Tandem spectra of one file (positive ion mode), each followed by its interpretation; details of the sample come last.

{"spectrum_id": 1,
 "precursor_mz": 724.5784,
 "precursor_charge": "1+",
 "peaks": [[262.2529, 999, "C18H32N+"], [263.2563, 207], [544.5088, 144, "C36H66NO2+"], [545.5115, 85, "C33H69O5+"], [546.5221, 66, "C36H68NO2+"], [250.2531, 65, "C17H32N+"], [94.0652, 60, "C6H8N+"], [280.2637, 59, "C18H34NO+"], [81.0701, 56, "C6H9+"], [93.0700, 46, "C7H9+"], [685.4381, 45], [119.0857, 42, "C9H11+"], [121.1013, 40, "C9H13+"], [300.2898, 38], [245.2269, 36], [107.0857, 34], [79.0544, 32], [562.5185, 32], [135.1169, 31], [95.0856, 31], [91.0543, 28], [109.1015, 28], [724.5743, 26, "C42H78NO8+ (precursor)"], [96.0807, 26], [547.5291, 25], [133.0859, 24], [105.0698, 24], [133.1027, 23], [233.2301, 22], [97.1021, 21], [83.0865, 21]]}
Interpretation: Probably HexCer 36:3;O2, C42H77NO8, as [M+H]+. Observed at 407 s.

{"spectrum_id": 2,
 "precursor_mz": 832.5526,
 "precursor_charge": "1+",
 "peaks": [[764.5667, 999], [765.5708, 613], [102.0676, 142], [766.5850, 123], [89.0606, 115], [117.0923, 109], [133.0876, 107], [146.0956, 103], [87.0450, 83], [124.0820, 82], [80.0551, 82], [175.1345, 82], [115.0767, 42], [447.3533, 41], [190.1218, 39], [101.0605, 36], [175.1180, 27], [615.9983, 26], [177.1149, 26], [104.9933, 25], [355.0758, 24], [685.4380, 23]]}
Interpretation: Fragments with one fitting formula: 89.0606 C4H9O2+, 87.0450 C4H7O2+. Observed at 408 s.

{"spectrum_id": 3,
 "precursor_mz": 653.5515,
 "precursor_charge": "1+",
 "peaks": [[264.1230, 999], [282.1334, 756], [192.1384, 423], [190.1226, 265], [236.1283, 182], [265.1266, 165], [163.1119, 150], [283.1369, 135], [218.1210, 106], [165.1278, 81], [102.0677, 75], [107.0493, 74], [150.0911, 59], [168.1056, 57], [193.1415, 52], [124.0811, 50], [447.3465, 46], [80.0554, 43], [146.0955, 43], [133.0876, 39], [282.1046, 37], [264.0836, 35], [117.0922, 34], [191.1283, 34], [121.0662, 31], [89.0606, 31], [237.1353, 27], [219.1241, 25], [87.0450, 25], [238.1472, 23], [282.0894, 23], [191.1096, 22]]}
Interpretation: Fragments with one fitting formula: 165.1278 C11H17O+, 163.1119 C11H15O+, 107.0493 C7H7O+. Observed at 409 s.

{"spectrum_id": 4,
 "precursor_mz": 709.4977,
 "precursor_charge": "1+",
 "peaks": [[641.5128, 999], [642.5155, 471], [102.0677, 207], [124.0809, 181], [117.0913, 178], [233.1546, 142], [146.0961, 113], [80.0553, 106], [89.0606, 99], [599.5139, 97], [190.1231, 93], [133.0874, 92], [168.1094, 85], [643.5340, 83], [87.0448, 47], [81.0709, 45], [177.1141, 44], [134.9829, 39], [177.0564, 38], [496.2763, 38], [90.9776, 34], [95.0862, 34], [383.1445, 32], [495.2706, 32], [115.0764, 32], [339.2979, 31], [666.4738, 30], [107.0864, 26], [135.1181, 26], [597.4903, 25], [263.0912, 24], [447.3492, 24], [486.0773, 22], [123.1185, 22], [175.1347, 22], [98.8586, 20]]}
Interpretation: Fragments with one fitting formula: 146.0961 C10H12N+, 117.0913 C6H13O2+, 89.0606 C4H9O2+. Observed at 409 s.

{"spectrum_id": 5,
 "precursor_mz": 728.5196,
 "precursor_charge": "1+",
 "peaks": [[599.5039, 999, "C39H67O4+"], [600.5078, 486], [81.0702, 424, "C6H9+"], [107.0492, 408, "C7H7O+"], [95.0856, 372, "C7H11+"], [109.1013, 175, "C8H13+"], [563.2296, 118], [93.0700, 115, "C7H9+"], [121.1015, 108, "C9H13+"], [263.2373, 106, "C18H31O+"], [107.0855, 97, "C8H11+"], [79.0545, 96, "C6H7+"], [83.0495, 92, "C5H7O+"], [169.0284, 87], [601.5257, 78], [447.3550, 70], [83.0865, 69, "C6H11+"], [123.1183, 67], [133.1027, 65], [133.0878, 63], [117.0924, 61], [89.0606, 60], [91.0551, 59, "C7H7+"], [573.4991, 58, "C34H70O4P+"], [147.1189, 56], [124.0818, 56], [135.1186, 55], [87.0450, 55, "C4H7O2+"], [102.0685, 51], [337.2796, 51], [149.1342, 50], [119.0869, 50], [264.2437, 47], [161.1336, 46], [163.1493, 41], [190.1216, 34]]}
Interpretation: Best ion formula, uncertain: C40H75NO8P+. Observed at 409 s.

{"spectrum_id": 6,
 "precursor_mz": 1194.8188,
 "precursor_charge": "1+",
 "peaks": [[219.1745, 999, "C15H23O+ (*Cc1cc(C(C)(C)C)c(O)c(C(C)(C)C)c1)"], [563.2277, 442], [163.1118, 404, "C11H15O+"], [107.0492, 221, "C7H7O+ hydroxybenzyl"], [619.2903, 204], [675.3529, 171, "C40H51O9+"], [731.4153, 155, "C44H59O9+"], [564.2312, 155], [220.1778, 145], [729.2907, 132, "C41H45O12+"], [205.1224, 117, "C13H17O2+"], [149.0598, 114, "C9H9O2+"], [83.0493, 97, "C5H7O+"], [415.1752, 86, "C23H27O7+"], [676.3558, 81], [732.4186, 80], [620.2936, 79], [730.2944, 60], [785.3534, 51, "C45H53O12+"], [203.1432, 47, "C14H19O+"], [164.1152, 42], [471.2377, 34], [787.4796, 33], [159.0805, 25], [843.5424, 24], [786.3574, 24], [261.1846, 23], [416.1780, 21], [147.0804, 21]]}
Interpretation: [M+NH4]+ of C73H108O12, probably Antioxidant 1010, CC(C)(C)c1cc(CCC(=O)OCC(COC(=O)CCc2cc(C(C)(C)C)c(O)c(C(C)(C)C)c2)(COC(=O)CCc2cc(C(C)(C)C)c(O)c(C(C)(C)C)c2)COC(=O)CCc2cc(C(C)(C)C)c(O)c(C(C)(C)C)c2)cc(C(C)(C)C)c1O. Observed at 410 s.
Chance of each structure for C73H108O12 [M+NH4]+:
Antioxidant 1010, CC(C)(C)c1cc(CCC(=O)OCC(COC(=O)CCc2cc(C(C)(C)C)c(O)c(C(C)(C)C)c2)(COC(=O)CCc2cc(C(C)(C)C)c(O)c(C(C)(C)C)c2)COC(=O)CCc2cc(C(C)(C)C)c(O)c(C(C)(C)C)c2)cc(C(C)(C)C)c1O: 0.84
something else: 0.16

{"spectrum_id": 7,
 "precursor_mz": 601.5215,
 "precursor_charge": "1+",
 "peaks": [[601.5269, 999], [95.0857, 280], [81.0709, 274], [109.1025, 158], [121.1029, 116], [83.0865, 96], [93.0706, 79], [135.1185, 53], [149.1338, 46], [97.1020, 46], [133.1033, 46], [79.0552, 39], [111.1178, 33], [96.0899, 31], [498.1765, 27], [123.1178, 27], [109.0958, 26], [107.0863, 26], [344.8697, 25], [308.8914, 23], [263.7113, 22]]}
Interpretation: Fragments with one fitting formula: 111.1178 C8H15+, 107.0863 C8H11+, 97.1020 C7H13+, 95.0857 C7H11+, 93.0706 C7H9+. Observed at 411 s.

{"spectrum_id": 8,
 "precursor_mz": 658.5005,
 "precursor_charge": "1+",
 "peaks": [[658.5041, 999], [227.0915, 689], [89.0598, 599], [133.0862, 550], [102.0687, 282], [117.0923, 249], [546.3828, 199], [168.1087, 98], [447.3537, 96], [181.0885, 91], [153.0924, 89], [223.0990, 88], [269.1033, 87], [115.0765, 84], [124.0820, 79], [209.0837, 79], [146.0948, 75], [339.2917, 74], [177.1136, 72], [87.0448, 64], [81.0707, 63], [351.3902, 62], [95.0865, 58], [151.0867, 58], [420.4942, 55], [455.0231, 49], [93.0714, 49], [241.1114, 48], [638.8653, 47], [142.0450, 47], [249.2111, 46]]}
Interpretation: Fragments with one fitting formula: 151.0867 C8H11N2O+, 133.0862 C6H13O3+, 89.0598 C4H9O2+, 87.0448 C4H7O2+, 81.0707 C6H9+. Possible markers: 133.0862 (polyethylene glycol unit), 89.0598 (polyethylene glycol unit). Observed at 411 s.

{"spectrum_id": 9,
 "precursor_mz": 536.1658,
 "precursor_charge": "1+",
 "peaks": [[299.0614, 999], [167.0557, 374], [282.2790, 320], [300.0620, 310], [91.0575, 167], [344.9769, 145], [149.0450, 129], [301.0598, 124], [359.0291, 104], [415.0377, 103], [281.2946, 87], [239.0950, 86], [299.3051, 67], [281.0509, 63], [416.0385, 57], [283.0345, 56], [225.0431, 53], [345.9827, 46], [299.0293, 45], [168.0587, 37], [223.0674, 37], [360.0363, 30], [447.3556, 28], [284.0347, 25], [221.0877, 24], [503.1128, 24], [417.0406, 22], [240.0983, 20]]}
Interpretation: Likely siloxane background ion. Observed at 412 s.

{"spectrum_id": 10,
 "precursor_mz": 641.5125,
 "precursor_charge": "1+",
 "peaks": [[641.5123, 999, "C39H70NaO5+ (precursor)"], [339.2894, 27, "C21H39O3+"], [359.2561, 24, "C21H36NaO3+"], [337.2734, 22, "C21H37O3+"], [102.0677, 19], [124.0806, 16], [361.2711, 16, "C21H38NaO3+"], [95.0857, 15, "C7H11+"], [146.0938, 14], [303.2343, 14], [80.0546, 14], [81.0701, 13, "C6H9+"], [331.2254, 12], [83.0857, 11, "C6H11+"], [89.0598, 10], [340.2933, 9], [117.0910, 9, "C6H13O2+"], [338.2832, 9], [133.0862, 9], [168.1092, 8], [109.1012, 8, "C8H13+"], [97.1022, 7, "C7H13+"], [87.0442, 7, "C4H7O2+"], [177.1143, 5], [121.1025, 5]]}
Interpretation: Best ion formula, uncertain: C39H70NaO5+. Observed at 412 s.

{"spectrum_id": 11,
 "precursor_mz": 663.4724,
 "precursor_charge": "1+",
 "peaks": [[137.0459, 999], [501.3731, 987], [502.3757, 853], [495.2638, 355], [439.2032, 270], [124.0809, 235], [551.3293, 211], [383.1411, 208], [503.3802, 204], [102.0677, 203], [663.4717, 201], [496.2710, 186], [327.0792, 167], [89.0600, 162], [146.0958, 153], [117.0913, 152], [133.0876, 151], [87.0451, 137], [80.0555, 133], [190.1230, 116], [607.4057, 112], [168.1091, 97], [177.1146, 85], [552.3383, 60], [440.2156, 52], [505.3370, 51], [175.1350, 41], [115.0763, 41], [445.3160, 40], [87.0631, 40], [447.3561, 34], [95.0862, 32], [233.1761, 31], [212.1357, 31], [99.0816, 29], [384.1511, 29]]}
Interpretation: Fragments with one fitting formula: 146.0958 C10H12N+, 117.0913 C6H13O2+, 89.0600 C4H9O2+. Possible markers: 89.0600 (polyethylene glycol unit). Observed at 414 s.

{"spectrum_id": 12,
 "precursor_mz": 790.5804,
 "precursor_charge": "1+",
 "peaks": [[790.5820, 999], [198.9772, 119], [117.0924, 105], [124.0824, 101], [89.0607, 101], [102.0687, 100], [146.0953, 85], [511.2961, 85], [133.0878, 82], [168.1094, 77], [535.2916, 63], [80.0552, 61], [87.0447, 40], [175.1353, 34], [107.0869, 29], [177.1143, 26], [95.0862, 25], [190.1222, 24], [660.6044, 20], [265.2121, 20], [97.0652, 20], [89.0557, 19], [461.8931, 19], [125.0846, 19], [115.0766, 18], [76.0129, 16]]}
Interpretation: The ion is C44H81NNaO9+. Another ion of the same compound would help confirm this. Observed at 415 s.

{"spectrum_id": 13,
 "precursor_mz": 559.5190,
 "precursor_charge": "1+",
 "peaks": [[559.5182, 999, "C34H68N2NaO2+ (precursor)"], [262.2528, 319, "C18H32N+"], [94.0652, 168, "C6H8N+"], [263.2558, 41], [542.5038, 30], [280.2678, 29], [80.0503, 26, "C5H6N+"], [96.0817, 23, "C6H10N+"], [105.0712, 22], [81.0710, 22], [143.0182, 21], [107.0866, 21], [95.0865, 20, "C7H11+"], [79.0552, 19, "C6H7+"], [262.2275, 19], [93.0705, 18, "C7H9+"], [133.1021, 15, "C10H13+"], [119.0865, 12], [82.0658, 11], [121.1021, 10], [122.0976, 9], [91.0549, 9], [108.0814, 8], [260.2406, 7]]}
Interpretation: C34H68N2NaO2+; most likely C34H68N2O2 as [M+Na]+. No structure assigned. Another ion of the same compound would help confirm this. Observed at 417 s.

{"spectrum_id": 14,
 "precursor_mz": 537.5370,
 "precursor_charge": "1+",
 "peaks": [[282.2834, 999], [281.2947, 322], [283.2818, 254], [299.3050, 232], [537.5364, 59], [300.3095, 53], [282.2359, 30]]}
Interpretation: The ion is C34H69N2O2+. A better scan would help confirm this. Much of the strong signal is not assigned to this ion. Observed at 417 s.

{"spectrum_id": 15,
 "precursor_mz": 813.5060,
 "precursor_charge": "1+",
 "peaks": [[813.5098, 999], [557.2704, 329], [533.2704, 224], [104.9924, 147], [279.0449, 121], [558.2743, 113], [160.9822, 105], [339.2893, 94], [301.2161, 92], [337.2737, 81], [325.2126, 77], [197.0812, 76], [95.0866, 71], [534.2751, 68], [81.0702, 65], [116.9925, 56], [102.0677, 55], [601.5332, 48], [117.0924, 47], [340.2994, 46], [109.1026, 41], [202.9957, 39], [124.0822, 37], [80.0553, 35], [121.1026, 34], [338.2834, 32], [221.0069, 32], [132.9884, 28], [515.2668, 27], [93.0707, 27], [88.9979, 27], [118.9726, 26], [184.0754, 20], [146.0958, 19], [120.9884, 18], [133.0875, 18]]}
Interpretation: Fragments with one fitting formula: 146.0958 C10H12N+, 93.0707 C7H9+, 81.0702 C6H9+. Observed at 419 s.

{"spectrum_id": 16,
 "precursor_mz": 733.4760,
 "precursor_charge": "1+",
 "peaks": [[134.9819, 999, "CH5NaO4P+"], [621.4871, 974], [622.4889, 468], [81.0701, 190, "C6H9+"], [95.0857, 165, "C7H11+"], [599.5020, 149], [117.0911, 104, "C6H13O2+"], [146.0957, 96], [124.0823, 93], [190.1230, 79], [89.0606, 77], [102.0685, 73], [133.0875, 69], [623.5027, 68, "C39H68NaO4+"], [600.5199, 64], [93.0708, 63, "C7H9+"], [453.2480, 60], [87.0445, 48, "C4H7O2+"], [121.1021, 46, "C9H13+"], [107.0865, 34], [447.3541, 33], [177.1140, 32], [109.1020, 30], [123.1180, 29], [133.1023, 26], [168.1092, 25], [105.0704, 24], [135.1187, 23], [175.1351, 23], [149.0864, 22], [81.0317, 22], [79.0549, 20], [91.0549, 20], [233.1779, 20], [119.0867, 20]]}
Interpretation: Tentatively CCCCCC=CCC=CCCCCCCCC(=O)OCC(COP(=O)(O)OC)OC(=O)CCCCCCCC=CCC=CCCCCC or a related isomer (C40H71O8P, [M+Na]+). A better scan would help confirm this. Observed at 420 s.
Chance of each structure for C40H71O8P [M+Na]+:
CCCCCC=CCC=CCCCCCCCC(=O)OCC(COP(=O)(O)OC)OC(=O)CCCCCCCC=CCC=CCCCCC: 0.58
CCC=CCC=CCC=CCCCCCCCCCC(=O)OC(COC(=O)CCCCCCCC=CCCCCCC)COP(=O)(O)OC: 0.03
something else: 0.39

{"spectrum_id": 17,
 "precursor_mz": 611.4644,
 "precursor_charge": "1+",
 "peaks": [[611.4651, 999, "C37H64NaO5+ (precursor)"], [331.2248, 142, "C19H32NaO3+"], [165.0912, 104, "C10H13O2+"], [310.3157, 57], [282.2827, 46], [166.0968, 34], [332.2338, 29], [89.0607, 28], [565.5807, 26], [117.0919, 25, "C6H13O2+"], [277.2205, 24], [124.0821, 23], [566.5797, 22], [281.2985, 13], [80.0551, 13], [311.3178, 13], [309.3304, 12], [95.0860, 11, "C7H11+"], [102.0683, 10], [168.1090, 9], [146.0956, 9], [389.2575, 8], [283.2879, 8], [190.1225, 8], [181.1239, 8], [133.0867, 8], [182.1273, 7], [163.1130, 7], [563.4019, 7], [327.3410, 7], [599.0899, 7], [157.1023, 7], [115.0765, 6], [376.2419, 6], [240.1232, 6], [77.0872, 6]]}
Interpretation: Best ion formula, uncertain: C37H64NaO5+. Observed at 420 s.

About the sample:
Organism or sample type: Zea mays with Bacillus subtilis
Instrument: Q-Exactive
Preparation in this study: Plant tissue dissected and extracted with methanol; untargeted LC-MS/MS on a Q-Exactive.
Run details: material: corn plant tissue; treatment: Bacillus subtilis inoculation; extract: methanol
Project: Corn-Bacillus Interaction V
Keywords: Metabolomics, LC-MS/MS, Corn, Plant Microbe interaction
